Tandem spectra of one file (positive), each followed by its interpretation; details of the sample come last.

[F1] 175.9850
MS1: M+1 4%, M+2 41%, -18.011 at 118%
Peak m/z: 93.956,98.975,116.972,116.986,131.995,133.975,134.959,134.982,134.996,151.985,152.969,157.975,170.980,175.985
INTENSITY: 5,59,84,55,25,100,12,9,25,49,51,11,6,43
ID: Likely inorganic or metal-containing ion. (p = 0.80). Observed at 41.5 min.

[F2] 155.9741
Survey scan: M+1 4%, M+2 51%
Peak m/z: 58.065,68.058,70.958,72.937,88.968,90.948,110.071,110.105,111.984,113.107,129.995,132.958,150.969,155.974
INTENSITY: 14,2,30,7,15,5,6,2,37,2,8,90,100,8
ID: Likely inorganic or metal-containing ion. (p = 0.80). Observed at 41.8 min.

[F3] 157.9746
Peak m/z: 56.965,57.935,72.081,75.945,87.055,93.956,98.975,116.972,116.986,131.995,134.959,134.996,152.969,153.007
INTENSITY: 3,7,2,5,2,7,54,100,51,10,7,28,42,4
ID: Likely inorganic or metal-containing ion. (p = 0.80) The spectrum may be mixed. Observed at 41.9 min.

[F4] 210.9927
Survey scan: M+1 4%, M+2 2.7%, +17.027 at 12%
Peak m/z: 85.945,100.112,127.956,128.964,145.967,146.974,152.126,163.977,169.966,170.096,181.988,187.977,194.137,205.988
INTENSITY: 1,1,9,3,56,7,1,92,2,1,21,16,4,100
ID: Likely inorganic or metal-containing ion. (p = 0.80). Observed at 43.7 min.

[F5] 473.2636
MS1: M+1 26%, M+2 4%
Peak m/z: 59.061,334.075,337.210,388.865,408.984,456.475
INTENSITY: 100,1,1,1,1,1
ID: Fragments with one fitting formula: 59.061 C2H7N2+. Ranked ion formulas (unconfirmed): C26H37N2O6+ 0.27. Observed at 43.9 min.

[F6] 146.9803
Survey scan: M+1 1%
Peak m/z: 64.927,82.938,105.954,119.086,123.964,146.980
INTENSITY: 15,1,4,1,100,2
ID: Reads as magnesium adduct ion (MgC2H4N2O2Cl+). (p = 0.69). Observed at 44.8 min.

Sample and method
Sample origin: Mus musculus
Mass spectrometer: Thermo Exactive Plus Orbitrap
Material: bone marrow-derived macrophages
Time: 9 h
Genotype: wild type
Method: HILIC, positive mode
Treatment: LPS
Sample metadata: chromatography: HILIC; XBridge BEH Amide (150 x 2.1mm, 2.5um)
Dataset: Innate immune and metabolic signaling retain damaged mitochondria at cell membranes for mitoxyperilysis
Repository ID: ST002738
